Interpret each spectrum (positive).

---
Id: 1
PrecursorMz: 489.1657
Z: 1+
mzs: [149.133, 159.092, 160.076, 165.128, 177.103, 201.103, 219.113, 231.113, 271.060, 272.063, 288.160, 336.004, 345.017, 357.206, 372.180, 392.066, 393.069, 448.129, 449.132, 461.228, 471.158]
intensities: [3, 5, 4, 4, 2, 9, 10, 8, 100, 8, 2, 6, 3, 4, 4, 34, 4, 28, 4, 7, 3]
label: [null, "C10H11N2+", null, null, null, "C12H13N2O+", "C12H15N2O2+", "C13H15N2O2+", "C15H11O5+", null, null, null, null, null, null, null, null, null, null, null, null]
Assignment: Tentative composition C27H25N2O7+. (p = 0.58). It comes off at 5.1 min.

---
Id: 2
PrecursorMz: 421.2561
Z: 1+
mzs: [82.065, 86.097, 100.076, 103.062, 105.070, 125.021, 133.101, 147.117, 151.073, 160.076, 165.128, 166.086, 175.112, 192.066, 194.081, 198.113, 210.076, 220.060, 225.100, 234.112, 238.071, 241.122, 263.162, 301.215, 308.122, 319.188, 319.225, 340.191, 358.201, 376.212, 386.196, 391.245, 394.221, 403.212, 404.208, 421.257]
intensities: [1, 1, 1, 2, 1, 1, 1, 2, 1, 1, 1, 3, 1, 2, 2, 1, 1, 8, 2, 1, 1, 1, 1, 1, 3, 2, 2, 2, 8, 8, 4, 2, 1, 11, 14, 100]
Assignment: Tentative composition C22H38NaO6+. Another ion of the same compound would help confirm this. It comes off at 3.9 min.

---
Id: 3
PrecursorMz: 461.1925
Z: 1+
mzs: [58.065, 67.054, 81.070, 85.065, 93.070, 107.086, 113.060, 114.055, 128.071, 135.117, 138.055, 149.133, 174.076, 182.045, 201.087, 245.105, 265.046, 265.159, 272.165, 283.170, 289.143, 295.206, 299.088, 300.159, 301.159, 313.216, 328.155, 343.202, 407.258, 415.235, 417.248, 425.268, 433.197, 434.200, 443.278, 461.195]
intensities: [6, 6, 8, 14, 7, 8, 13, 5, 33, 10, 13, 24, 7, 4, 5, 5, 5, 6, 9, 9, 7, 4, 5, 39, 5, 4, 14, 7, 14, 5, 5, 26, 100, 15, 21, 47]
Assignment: Small ions: 174.076 C7H12NO4+, 149.133 C11H17+, 138.055 C7H8NO2+, 135.117 C10H15+, 128.071 C6H10NO2+, 113.060 C6H9O2+, 107.086 C8H11+, 93.070 C7H9+, 85.065 C5H9O+, 81.070 C6H9+, 67.054 C5H7+, 58.065 C3H8N+. Tentative formulas, best first: C23H29N2O8+ 0.10. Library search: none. It comes off at 4.8 min.

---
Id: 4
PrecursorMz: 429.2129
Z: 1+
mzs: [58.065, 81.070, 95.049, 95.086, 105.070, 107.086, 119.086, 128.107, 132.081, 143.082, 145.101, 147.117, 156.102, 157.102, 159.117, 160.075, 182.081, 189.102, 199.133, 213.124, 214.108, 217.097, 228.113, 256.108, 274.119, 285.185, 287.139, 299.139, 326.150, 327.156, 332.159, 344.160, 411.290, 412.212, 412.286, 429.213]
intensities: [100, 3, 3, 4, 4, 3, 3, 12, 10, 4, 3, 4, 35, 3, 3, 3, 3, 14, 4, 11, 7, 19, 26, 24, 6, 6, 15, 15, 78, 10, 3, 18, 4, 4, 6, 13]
label: ["C3H8N+", null, null, null, null, null, null, "C7H14NO+", "C9H10N+", null, null, null, "C8H14NO2+", null, null, null, null, "C11H13N2O+", null, "C10H17N2O3+", "C10H16NO4+", "C12H13N2O2+", "C13H14N3O+", "C14H14N3O2+", "C14H16N3O3+", "C19H25O2+", "C16H19N2O3+", "C17H19N2O3+", "C18H20N3O3+", null, null, "C18H22N3O4+ (C4H7NO lost)", null, null, null, "precursor"]
Assignment: Tentative composition C22H29N4O5+. (p = 0.65). It comes off at 4.3 min.

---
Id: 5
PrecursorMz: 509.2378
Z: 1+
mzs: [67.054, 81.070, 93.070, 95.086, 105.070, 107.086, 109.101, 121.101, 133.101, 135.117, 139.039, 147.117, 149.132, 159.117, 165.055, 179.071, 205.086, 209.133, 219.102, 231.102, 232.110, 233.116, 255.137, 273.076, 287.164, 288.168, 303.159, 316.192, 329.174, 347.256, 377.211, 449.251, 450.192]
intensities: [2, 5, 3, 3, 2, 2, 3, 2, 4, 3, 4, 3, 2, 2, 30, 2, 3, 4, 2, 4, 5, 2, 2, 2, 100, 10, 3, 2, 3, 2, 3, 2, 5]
label: [null, "C6H9+", null, null, null, null, null, null, null, null, "C7H7O3+", null, null, null, "C9H9O3+", null, null, null, null, null, null, null, null, null, "C18H23O3+", null, null, null, null, null, null, null, null]
Assignment: Tentative composition C26H37O10+. (p = 0.79). It comes off at 5.1 min.

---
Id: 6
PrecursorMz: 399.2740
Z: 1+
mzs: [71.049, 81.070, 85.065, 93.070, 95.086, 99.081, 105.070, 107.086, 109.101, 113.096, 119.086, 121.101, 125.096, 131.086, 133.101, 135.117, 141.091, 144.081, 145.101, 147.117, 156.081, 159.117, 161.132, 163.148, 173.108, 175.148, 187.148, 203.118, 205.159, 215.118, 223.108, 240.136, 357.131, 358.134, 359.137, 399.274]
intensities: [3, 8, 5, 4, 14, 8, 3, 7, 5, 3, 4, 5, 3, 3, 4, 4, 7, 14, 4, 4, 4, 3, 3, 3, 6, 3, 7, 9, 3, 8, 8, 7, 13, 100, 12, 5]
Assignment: Tentative composition C22H39O6+. This scan alone may not settle the call. Some main peaks are unassigned, so the spectrum may be mixed. It comes off at 3.9 min.

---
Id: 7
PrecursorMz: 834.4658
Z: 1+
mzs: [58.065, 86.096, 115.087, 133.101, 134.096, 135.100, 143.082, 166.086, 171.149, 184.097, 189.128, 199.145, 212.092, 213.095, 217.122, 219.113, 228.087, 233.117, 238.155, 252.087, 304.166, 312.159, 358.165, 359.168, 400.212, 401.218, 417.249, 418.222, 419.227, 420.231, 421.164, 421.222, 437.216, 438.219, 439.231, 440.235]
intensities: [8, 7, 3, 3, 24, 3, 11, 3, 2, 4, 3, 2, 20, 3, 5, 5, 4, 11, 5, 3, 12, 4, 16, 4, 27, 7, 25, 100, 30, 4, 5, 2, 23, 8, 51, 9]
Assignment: Small ions: 143.082 C6H11N2O2+, 134.096 C9H12N+, 86.096 C5H12N+, 58.065 C3H8N+. No formula scored well. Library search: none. It comes off at 4.7 min.

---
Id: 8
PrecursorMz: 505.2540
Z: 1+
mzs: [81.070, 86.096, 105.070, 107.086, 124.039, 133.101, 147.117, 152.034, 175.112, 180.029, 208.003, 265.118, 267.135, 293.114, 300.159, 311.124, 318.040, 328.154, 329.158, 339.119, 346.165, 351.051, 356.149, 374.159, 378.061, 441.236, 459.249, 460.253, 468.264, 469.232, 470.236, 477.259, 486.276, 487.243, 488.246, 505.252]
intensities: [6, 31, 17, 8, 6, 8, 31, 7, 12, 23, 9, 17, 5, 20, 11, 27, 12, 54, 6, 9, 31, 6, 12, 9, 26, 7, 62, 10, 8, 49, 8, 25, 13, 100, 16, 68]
label: ["C6H9+", "C5H12N+", "C8H9+", "C8H11+", "C6H6NO2+", null, null, "C7H6NO3+", "C12H15O+", "C8H6NO4+", null, "C13H17N2O4+", "C13H19N2O4+", "C14H17N2O5+", "C18H22NO3+", "C14H19N2O6+", null, "C19H22NO4+", null, "C15H19N2O7+", "C19H24NO5+", null, "C20H22NO5+", "C20H24NO6+", null, null, "C25H35N2O6+ (CH2O2 lost)", null, null, "C26H33N2O6+ (2 H2O lost)", null, "C25H37N2O7+ (CO lost)", null, "C26H35N2O7+ (H2O lost)", null, "precursor"]
Assignment: Likely formula C26H36N2O8 ([M+H]+, ion C26H37N2O8+). This scan alone may not settle the call. (p = 0.74). It comes off at 4.3 min.

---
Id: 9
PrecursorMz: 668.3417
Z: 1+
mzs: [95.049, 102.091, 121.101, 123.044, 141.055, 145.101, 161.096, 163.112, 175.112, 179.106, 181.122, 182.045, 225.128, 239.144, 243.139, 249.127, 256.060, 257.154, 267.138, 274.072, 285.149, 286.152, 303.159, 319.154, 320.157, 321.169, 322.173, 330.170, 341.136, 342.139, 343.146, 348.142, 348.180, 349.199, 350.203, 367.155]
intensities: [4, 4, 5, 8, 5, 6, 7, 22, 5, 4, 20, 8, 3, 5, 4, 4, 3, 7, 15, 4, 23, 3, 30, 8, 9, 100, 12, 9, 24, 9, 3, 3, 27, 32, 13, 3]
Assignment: Small ions: 163.112 C11H15O+, 145.101 C11H13+, 141.055 C7H9O3+, 123.044 C7H7O2+. No formula scored well. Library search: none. It comes off at 3.9 min.

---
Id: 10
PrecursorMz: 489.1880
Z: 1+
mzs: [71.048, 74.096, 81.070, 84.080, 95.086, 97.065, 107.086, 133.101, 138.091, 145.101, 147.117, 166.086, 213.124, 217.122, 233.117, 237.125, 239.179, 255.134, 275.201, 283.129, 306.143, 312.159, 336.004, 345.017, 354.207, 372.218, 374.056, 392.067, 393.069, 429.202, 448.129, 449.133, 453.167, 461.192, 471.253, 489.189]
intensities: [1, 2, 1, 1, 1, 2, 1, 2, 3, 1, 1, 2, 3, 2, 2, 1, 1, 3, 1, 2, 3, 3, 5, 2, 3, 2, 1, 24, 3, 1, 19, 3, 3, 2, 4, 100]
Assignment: Ion formula C22H31ClN4NaO5+; adduct and structure open. Another ion of the same compound would help confirm this. It comes off at 4.5 min.

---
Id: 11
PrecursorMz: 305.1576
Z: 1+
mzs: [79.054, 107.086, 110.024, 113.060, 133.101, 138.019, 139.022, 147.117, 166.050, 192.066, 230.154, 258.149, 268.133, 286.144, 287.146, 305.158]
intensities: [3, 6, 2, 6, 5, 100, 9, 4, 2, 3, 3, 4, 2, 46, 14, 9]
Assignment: Small ions: 113.060 C6H9O2+, 107.086 C8H11+. No formula scored well. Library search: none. It comes off at 4.0 min.

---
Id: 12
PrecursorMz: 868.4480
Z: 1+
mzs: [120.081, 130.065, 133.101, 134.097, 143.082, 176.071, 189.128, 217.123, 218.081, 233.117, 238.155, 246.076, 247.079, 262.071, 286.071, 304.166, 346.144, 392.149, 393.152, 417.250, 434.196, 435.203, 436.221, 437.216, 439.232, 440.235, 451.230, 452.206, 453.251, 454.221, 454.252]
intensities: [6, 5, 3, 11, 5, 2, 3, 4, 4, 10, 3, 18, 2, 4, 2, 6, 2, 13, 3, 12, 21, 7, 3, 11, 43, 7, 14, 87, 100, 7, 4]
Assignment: Small ions: 143.082 C6H11N2O2+, 134.097 C9H12N+, 120.081 C8H10N+. No formula scored well. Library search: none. It comes off at 4.7 min.

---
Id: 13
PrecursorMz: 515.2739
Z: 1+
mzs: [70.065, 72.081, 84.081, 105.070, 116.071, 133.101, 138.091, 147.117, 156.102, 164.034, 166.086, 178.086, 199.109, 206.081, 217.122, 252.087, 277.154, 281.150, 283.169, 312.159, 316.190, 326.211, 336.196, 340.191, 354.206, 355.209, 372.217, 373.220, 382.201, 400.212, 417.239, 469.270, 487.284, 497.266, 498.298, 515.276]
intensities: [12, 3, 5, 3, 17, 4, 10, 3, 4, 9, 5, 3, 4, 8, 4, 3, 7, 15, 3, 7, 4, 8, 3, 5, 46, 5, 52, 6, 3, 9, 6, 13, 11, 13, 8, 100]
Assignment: Tentative formulas, best first: C28H39N2O7+ 0.54. Under C28H39N2O7+: main product ions: 497.266 C28H37N2O6+, 469.270 C27H37N2O5+, 417.239 C23H33N2O5+, 400.212 C23H30NO5+, 382.201 C23H28NO4+, 372.217 C22H30NO4+, 354.206 C22H28NO3+, 340.191 C21H26NO3+, 336.196 C22H26NO2+, 326.211 C21H28NO2+, 316.190 C19H26NO3+, 312.159 C19H22NO3+, 283.169 C19H23O2+, 281.150 C14H21N2O4+, 277.154 C15H21N2O3+, 252.087 C12H14NO5+, 217.122 C14H17O2+, 206.081 C11H12NO3+, 178.086 C10H12NO2+, 166.086 C9H12NO2+, 164.034 C8H6NO3+, 156.102 C8H14NO2+, 138.091 C8H12NO+, 116.071 C5H10NO2+, 105.070 C8H9+, 84.081 C5H10N+, 72.081 C4H10N+, 70.065 C4H8N+. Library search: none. It comes off at 4.8 min.

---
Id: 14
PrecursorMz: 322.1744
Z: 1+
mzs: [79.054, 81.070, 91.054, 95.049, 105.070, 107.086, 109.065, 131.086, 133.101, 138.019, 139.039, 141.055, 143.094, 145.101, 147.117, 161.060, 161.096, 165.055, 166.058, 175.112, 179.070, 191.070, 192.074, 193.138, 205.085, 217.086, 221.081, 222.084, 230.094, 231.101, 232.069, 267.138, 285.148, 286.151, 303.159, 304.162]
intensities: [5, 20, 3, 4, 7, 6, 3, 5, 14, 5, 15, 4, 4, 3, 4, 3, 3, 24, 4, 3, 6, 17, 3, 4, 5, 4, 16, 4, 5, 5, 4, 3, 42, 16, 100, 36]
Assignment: Small ions: 139.039 C7H7O3+, 131.086 C10H11+, 107.086 C8H11+, 105.070 C8H9+, 81.070 C6H9+, 79.054 C6H7+. No formula scored well. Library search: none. It comes off at 3.8 min.

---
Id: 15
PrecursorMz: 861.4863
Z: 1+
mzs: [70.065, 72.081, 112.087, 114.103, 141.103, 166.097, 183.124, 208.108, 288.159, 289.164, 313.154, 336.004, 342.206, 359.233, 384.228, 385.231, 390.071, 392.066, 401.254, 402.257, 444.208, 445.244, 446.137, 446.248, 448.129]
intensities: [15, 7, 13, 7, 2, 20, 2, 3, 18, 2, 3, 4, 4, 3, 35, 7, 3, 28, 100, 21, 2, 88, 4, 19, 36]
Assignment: Small ions: 166.097 C8H12N3O+, 114.103 C5H12N3+, 112.087 C5H10N3+, 72.081 C4H10N+, 70.065 C4H8N+. No formula scored well. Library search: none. It comes off at 4.6 min.

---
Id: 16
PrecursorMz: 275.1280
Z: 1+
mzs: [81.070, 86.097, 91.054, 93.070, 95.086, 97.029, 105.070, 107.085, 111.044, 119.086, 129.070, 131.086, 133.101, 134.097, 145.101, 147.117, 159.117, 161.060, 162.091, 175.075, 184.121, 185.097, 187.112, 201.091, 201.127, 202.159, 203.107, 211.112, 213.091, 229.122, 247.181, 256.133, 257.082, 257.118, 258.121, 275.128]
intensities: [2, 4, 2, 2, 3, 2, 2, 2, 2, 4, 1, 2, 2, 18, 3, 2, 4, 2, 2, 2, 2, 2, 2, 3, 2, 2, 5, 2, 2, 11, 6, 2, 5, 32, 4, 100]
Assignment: Precursor loses H2O to 257.118, CH2O2 to 229.122. Small ions: 159.117 C12H15+, 145.101 C11H13+, 134.097 C9H12N+, 131.086 C10H11+, 119.086 C9H11+, 111.044 C6H7O2+, 105.070 C8H9+, 97.029 C5H5O2+, 95.086 C7H11+, 91.054 C7H7+, 86.097 C5H12N+, 81.070 C6H9+. No formula scored well. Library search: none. It comes off at 4.3 min.

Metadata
Organism or sample type: Alternaria
Mass spectrometer: Q Exactive
Study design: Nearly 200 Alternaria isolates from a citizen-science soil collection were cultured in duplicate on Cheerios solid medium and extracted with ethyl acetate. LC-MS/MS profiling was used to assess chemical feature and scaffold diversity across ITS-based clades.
Extract: ethyl acetate
Time: 3 weeks
Material: fungal culture extract
Method: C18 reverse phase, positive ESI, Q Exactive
Dataset: Chemical and Genetic Fungal Diversity
Repository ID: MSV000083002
